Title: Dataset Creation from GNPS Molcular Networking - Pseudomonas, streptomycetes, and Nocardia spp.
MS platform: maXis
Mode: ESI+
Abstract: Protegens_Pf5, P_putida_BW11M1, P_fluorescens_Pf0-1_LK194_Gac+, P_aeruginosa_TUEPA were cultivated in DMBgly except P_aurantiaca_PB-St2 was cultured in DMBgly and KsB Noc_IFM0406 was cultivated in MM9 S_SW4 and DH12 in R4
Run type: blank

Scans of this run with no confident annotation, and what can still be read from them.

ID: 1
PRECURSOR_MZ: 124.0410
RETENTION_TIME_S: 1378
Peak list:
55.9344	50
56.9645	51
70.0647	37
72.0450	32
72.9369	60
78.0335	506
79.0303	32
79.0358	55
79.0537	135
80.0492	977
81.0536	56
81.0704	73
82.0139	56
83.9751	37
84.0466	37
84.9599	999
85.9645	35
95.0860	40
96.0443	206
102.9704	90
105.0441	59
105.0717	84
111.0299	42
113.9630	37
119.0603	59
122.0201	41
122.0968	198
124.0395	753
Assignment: C6H6NO2+; most likely C6H5NO2 as [M+H]+. No structure assigned. Class: Pyridines and derivatives.
Ranked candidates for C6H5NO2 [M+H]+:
- nicotinic acid, O=C(O)c1cccnc1: 0.26
- Isonicotinic acid, O=C(O)c1ccncc1: 0.04
- not listed: 0.70
Fragment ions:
- m/z 78.0335 C5H4N+ loss of CH2O2
- m/z 80.0492 C5H6N+ loss of CO2
- m/z 96.0443 C5H6NO+ loss of CO
- m/z 124.0395 C6H6NO2+ (precursor)

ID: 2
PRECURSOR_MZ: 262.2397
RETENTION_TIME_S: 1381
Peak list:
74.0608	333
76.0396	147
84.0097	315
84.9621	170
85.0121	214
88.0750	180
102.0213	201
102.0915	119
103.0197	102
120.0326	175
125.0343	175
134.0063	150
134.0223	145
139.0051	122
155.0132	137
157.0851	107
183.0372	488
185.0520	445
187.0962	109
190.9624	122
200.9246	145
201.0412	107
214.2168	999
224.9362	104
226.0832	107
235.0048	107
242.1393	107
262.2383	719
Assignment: By mass alone: 76.0396 C2H6NO2+, 74.0608 C3H8NO+. No formula scored well. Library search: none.

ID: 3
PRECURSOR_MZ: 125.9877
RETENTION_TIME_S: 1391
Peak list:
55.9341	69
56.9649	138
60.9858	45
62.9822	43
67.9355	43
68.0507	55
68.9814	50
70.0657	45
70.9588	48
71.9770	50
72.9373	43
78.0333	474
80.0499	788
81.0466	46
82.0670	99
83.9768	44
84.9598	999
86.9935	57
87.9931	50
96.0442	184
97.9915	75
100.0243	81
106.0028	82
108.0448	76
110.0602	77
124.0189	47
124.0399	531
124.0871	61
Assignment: No formula scored well. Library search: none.

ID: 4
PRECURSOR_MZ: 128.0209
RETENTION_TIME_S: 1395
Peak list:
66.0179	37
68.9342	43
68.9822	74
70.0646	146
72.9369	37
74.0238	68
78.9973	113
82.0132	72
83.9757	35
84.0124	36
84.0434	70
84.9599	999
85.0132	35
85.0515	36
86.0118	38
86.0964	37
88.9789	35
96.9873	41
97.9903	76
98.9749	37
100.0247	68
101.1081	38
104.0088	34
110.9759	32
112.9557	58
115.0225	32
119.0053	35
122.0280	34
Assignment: By mass alone: 74.0238 C2H4NO2+. No formula scored well. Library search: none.

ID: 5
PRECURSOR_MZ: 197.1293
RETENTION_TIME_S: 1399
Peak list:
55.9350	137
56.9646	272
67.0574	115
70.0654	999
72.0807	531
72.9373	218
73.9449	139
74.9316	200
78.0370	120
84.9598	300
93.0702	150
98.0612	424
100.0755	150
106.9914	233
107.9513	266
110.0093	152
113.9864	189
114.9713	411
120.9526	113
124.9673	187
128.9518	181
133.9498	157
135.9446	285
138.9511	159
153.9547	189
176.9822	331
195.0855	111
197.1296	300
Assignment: By mass alone: 98.0612 C5H8NO+, 93.0702 C7H9+, 72.0807 C4H10N+, 70.0654 C4H8N+. Ranked ion formulas (unconfirmed): C10H17N2O2+ (27% of fragment height). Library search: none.

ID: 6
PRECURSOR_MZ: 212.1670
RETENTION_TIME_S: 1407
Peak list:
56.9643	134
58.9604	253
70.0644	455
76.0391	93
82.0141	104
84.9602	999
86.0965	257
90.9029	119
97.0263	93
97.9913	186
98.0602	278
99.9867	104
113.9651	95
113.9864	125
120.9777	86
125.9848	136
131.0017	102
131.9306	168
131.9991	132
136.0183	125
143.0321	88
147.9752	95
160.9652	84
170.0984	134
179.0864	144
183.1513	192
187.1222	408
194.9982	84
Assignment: No formula scored well. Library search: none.

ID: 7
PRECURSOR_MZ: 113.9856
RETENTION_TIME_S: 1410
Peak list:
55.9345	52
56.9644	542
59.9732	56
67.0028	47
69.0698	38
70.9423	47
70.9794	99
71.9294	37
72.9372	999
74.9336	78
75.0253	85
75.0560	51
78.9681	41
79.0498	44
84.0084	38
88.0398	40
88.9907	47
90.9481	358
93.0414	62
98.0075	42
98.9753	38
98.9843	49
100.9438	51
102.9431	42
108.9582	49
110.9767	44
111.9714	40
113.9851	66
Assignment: Likely inorganic or metal-containing ion. A better scan would help confirm this.

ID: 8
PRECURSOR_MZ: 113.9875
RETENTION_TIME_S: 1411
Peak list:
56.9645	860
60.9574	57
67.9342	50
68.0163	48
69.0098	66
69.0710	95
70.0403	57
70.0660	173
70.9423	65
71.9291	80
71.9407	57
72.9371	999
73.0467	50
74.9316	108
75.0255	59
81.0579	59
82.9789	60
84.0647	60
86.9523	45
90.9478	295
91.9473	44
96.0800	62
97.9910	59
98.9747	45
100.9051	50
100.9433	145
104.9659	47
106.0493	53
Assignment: Likely inorganic or metal-containing ion.
